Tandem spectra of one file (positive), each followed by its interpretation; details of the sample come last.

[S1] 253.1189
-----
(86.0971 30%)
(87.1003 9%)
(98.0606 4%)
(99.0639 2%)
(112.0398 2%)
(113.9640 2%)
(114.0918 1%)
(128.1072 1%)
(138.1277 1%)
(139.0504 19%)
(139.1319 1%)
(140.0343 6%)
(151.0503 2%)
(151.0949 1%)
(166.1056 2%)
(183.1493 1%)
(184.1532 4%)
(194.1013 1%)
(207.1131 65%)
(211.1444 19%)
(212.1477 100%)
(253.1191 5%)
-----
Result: Likely formula C12H16N2O4 ([M+H]+, ion C12H17N2O4+). Some main peaks are unassigned, so the spectrum may be mixed. It comes off at 340 s.

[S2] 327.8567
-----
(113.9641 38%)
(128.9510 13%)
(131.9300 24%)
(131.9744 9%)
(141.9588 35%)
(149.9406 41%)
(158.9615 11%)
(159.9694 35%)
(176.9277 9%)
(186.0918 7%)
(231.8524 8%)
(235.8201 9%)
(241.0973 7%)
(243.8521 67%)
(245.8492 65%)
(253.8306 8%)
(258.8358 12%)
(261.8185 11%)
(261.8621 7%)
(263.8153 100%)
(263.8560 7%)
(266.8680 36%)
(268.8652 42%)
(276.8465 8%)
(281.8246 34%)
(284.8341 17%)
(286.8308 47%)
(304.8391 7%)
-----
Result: Likely inorganic or metal-containing ion. It comes off at 342 s.

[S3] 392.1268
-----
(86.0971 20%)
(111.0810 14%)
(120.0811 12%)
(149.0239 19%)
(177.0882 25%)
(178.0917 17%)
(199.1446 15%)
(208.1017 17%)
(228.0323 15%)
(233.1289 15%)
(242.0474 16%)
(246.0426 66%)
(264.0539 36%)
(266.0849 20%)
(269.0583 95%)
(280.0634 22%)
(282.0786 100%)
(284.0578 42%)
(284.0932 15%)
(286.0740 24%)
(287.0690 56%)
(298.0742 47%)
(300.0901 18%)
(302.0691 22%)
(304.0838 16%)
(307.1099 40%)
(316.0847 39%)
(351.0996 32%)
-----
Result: Small ions: 120.0811 C8H10N+, 111.0810 C7H11O+, 86.0971 C5H12N+. Commonly read as 86.0971 (leucine or isoleucine immonium), though other structures fit. It comes off at 342 s.

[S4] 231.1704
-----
(85.0654 2%)
(86.0970 100%) (C5H12N+)
(89.9642 1%)
(113.9641 15%)
(118.0866 3%)
(120.0811 12%) (C8H10N+)
(128.0255 1%)
(131.9744 5%)
(132.1021 7%) (C6H14NO2+ loss of C5H9NO)
(142.0859 1%)
(148.0760 1%)
(156.0560 1%)
(165.0618 2%)
(172.0056 2%)
(179.0590 1%)
(185.1652 5%) (C10H21N2O+ loss of CH2O2)
(186.0214 2%)
(198.1492 2%)
(199.0751 1%)
(204.0317 1%)
(227.0477 4%)
(231.1706 12%) (precursor)
-----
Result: [M+H]+ of C11H22N2O3; a weak lead is H-Ile-Val-OH, CCC(C)C(N)C(=O)NC(C(=O)O)C(C)C or something close to it. It comes off at 344 s.
Candidates for C11H22N2O3 [M+H]+, with the chance of each: H-Ile-Val-OH, CCC(C)C(N)C(=O)NC(C(=O)O)C(C)C 24%; Leucylvaline, CC(C)CC(N)C(=O)NC(C(=O)O)C(C)C 6%; something else 70%

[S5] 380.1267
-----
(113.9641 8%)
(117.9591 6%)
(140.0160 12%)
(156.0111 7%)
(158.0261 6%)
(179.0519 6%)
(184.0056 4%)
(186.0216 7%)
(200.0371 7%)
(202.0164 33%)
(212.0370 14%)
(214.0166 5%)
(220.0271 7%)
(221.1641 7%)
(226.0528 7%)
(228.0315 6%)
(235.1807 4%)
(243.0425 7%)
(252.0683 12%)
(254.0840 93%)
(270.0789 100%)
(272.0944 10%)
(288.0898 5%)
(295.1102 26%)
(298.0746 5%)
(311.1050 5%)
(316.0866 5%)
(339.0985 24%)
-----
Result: Likely iron adduct ion: FeC18H28O5+. It comes off at 344 s.

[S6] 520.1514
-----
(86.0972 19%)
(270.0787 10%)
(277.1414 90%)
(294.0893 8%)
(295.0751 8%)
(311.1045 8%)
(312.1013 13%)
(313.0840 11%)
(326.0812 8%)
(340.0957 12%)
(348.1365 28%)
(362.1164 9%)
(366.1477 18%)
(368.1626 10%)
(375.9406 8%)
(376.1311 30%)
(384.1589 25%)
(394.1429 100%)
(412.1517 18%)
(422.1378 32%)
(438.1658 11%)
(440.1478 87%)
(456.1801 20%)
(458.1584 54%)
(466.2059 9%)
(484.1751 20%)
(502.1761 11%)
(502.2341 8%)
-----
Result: Precursor loses HCl to 484.1751. Small ions: 86.0972 C5H12N+. Commonly read as 86.0972 (leucine or isoleucine immonium), though other structures fit. It comes off at 345 s.

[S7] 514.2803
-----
(86.0972 26%) (C5H12N+)
(126.0224 38%) (C2H8NO3S+)
(156.1032 10%)
(157.1021 9%) (C12H13+)
(197.1333 8%) (C15H17+)
(199.1492 11%) (C15H19+)
(202.0173 8%) (C7H8NO4S+)
(208.0637 21%) (C7H14NO4S+)
(209.1332 14%) (C16H17+)
(211.1487 9%) (C16H19+)
(223.1501 7%)
(224.1654 12%) (C13H22NO2+)
(225.1647 7%) (C17H21+)
(227.1432 22%) (C16H19O+)
(235.1497 15%)
(253.1579 15%) (C18H21O+)
(254.0842 22%) (C12H16NO3S+)
(270.0785 22%)
(270.1709 14%) (C14H24NO4+)
(307.2430 9%) (C23H31+)
(317.2263 32%) (C24H29+)
(335.2372 100%) (C24H31O+)
(339.1016 10%)
(353.2480 29%) (C24H33O2+)
(383.2563 9%)
(460.2519 50%) (C26H38NO4S+ loss of 3 H2O)
(478.2636 71%) (C26H40NO5S+ loss of 2 H2O)
(496.2737 25%) (C26H42NO6S+ loss of H2O)
-----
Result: [M+H]+ of C26H43NO7S; best candidate, uncertain: 7-oxo-taurodeoxycholate, CC(CCC(=O)NCCS(=O)(=O)O)C1CCC2C3C(=O)CC4CC(O)CCC4(C)C3CC(O)C12C. It comes off at 346 s.
Candidates for C26H43NO7S [M+H]+, with the chance of each: 7-oxo-taurodeoxycholate, CC(CCC(=O)NCCS(=O)(=O)O)C1CCC2C3C(=O)CC4CC(O)CCC4(C)C3CC(O)C12C 52%; something else 48%

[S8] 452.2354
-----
(86.0971 3%) (C5H12N+)
(140.0684 7%) (C5H11NNaO2+)
(150.0528 6%) (C6H9NNaO2+)
(152.0684 10%) (C6H11NNaO2+)
(154.0841 7%) (C6H13NNaO2+)
(166.0841 7%) (C7H13NNaO2+)
(194.0795 2%)
(196.0950 3%) (C8H15NNaO3+)
(221.1265 7%) (C10H18N2NaO2+)
(235.1420 8%) (C11H20N2NaO2+)
(249.1214 3%) (C11H18N2NaO3+)
(249.1970 2%)
(251.1368 28%) (C11H20N2NaO3+)
(263.1370 4%) (C12H20N2NaO3+)
(265.1525 35%) (C12H22N2NaO3+)
(277.1170 4%) (C12H18N2NaO4+)
(277.1522 2%)
(291.1322 8%) (C13H20N2NaO4+)
(293.1489 3%)
(293.1864 5%) (C16H25N2O3+)
(295.1274 8%) (C12H20N2NaO5+)
(295.1635 4%) (C13H24N2NaO4+)
(309.1429 16%) (C13H22N2NaO5+)
(309.1792 10%) (C14H26N2NaO4+)
(339.1536 6%) (C14H24N2NaO6+)
(353.1682 6%) (C15H26N2NaO6+ loss of C5H9NO)
(408.2109 59%) (C18H31N3NaO6+ loss of C2H4O)
(452.2369 100%) (precursor)
-----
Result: Likely formula C20H35N3O7 ([M+Na]+, ion C20H35N3NaO7+). Another ion of the same compound would help confirm this. It comes off at 346 s.

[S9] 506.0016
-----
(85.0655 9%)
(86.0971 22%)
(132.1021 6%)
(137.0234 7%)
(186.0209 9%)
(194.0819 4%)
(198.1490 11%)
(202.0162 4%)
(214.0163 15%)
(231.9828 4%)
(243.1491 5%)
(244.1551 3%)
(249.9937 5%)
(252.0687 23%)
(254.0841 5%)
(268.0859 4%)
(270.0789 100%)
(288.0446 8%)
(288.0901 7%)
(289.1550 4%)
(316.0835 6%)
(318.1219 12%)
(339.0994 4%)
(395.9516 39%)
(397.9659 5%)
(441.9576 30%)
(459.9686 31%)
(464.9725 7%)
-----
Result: Small ions: 132.1021 C6H14NO2+, 86.0971 C5H12N+, 85.0655 C5H9O+. Commonly read as 86.0971 (leucine or isoleucine immonium), though other structures fit. It comes off at 346 s.

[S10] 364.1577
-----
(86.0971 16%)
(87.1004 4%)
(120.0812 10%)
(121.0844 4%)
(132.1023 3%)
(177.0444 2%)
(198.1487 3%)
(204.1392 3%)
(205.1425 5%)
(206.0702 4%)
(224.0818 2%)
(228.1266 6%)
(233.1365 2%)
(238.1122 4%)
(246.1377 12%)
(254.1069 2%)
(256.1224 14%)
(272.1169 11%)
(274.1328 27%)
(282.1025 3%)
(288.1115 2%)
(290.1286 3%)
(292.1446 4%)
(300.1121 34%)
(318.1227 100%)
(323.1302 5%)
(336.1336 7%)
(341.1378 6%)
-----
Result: Likely metal adduct ion. It comes off at 346 s.

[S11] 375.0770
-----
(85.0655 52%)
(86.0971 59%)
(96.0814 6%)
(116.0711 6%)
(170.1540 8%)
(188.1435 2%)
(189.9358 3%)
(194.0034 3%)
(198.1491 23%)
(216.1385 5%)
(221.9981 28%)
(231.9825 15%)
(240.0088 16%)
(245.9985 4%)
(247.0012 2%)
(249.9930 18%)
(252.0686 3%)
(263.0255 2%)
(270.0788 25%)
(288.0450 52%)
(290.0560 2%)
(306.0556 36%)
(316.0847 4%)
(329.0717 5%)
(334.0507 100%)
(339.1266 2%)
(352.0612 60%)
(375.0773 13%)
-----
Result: Small ions: 116.0711 C5H10NO2+, 96.0814 C6H10N+, 86.0971 C5H12N+, 85.0655 C5H9O+. Commonly read as 86.0971 (leucine or isoleucine immonium), though other structures fit. It comes off at 348 s.

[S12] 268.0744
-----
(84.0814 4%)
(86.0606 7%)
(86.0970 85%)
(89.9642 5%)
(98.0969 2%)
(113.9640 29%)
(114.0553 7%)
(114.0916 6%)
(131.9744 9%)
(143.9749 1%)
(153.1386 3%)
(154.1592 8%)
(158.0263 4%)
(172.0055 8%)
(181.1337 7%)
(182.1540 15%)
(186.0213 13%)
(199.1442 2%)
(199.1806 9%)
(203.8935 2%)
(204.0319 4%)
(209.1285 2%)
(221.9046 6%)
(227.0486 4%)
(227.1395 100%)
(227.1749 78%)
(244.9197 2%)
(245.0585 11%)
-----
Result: Small ions: 114.0916 C6H12NO+, 114.0553 C5H8NO2+, 86.0970 C5H12N+, 86.0606 C4H8NO+. Commonly read as 86.0970 (leucine or isoleucine immonium), though other structures fit. It comes off at 349 s.

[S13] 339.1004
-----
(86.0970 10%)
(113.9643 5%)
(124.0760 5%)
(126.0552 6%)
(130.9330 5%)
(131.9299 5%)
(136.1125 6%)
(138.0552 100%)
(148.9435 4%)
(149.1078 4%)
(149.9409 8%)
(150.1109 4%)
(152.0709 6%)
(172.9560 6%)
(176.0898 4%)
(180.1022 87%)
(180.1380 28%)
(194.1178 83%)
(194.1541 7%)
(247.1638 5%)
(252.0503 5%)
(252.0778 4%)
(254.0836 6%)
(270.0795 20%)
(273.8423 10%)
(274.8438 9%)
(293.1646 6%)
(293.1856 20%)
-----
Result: Small ions: 152.0709 C8H10NO2+, 138.0552 C7H8NO2+, 136.1125 C9H14N+, 126.0552 C6H8NO2+, 124.0760 C7H10NO+, 86.0970 C5H12N+. It comes off at 349 s.

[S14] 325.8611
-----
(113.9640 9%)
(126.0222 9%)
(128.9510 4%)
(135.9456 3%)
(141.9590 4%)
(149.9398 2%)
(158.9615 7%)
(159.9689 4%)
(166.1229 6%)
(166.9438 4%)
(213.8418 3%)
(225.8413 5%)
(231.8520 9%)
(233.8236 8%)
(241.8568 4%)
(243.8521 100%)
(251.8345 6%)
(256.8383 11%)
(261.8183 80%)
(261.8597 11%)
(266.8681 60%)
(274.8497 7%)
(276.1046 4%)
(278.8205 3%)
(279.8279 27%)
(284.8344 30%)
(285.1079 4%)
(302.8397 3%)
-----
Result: Likely inorganic or metal-containing ion. It comes off at 350 s.

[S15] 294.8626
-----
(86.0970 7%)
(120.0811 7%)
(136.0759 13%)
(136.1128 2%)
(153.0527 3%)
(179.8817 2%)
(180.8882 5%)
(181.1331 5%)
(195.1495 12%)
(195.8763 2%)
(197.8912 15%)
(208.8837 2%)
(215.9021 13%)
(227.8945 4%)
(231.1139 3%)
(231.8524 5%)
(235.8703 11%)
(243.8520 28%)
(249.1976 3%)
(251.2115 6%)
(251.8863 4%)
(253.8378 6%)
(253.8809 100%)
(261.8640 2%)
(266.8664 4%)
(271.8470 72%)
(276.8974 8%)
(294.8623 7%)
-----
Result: Likely inorganic or metal-containing ion. It comes off at 350 s.

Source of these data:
Instrument: Q Exactive
Extract: PPL SPE, not acidified
Run type: medium control
Medium: iron-free medium
Method: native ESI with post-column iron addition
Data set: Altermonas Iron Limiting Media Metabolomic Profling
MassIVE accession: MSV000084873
